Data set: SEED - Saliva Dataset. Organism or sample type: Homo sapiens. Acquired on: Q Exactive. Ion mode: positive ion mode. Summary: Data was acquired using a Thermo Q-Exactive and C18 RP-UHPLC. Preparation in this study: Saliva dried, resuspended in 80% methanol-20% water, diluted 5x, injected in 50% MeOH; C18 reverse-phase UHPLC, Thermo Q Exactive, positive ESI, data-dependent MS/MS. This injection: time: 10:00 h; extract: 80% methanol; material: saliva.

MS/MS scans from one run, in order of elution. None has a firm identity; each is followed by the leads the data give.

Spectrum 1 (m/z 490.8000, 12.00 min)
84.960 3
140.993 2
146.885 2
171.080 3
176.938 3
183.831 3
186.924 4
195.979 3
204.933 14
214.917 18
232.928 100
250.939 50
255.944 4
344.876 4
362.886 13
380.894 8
Likely inorganic or metal-containing ion.

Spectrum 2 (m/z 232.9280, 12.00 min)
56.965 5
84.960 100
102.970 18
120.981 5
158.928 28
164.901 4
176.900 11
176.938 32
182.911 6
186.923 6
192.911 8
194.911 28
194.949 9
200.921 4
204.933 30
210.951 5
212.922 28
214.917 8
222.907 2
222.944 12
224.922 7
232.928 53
Likely inorganic or metal-containing ion.

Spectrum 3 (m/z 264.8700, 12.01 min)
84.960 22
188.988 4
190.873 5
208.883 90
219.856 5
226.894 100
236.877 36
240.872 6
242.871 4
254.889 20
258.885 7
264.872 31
Likely inorganic or metal-containing ion.

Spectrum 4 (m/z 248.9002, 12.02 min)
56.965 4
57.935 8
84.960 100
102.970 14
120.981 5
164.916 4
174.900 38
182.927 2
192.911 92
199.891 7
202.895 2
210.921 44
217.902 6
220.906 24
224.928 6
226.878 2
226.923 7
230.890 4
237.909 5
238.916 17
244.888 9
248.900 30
Likely inorganic or metal-containing ion.

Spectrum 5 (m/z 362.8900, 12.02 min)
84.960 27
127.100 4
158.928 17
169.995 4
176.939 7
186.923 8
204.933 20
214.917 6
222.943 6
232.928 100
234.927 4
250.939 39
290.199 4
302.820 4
Likely inorganic or metal-containing ion.

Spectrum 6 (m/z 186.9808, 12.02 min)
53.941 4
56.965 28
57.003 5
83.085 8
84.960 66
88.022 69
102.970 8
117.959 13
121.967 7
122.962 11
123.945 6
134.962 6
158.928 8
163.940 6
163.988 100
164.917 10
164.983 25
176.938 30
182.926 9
Likely inorganic or metal-containing ion.

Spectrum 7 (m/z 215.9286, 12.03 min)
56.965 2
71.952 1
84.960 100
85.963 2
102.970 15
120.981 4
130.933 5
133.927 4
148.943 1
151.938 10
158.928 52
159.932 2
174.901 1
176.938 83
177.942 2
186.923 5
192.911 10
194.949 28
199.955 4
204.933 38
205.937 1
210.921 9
Likely inorganic or metal-containing ion.

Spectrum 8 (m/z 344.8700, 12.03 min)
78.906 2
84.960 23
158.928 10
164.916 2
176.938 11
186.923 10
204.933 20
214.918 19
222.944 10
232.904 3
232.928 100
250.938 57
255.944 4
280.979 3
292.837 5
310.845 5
Likely inorganic or metal-containing ion.
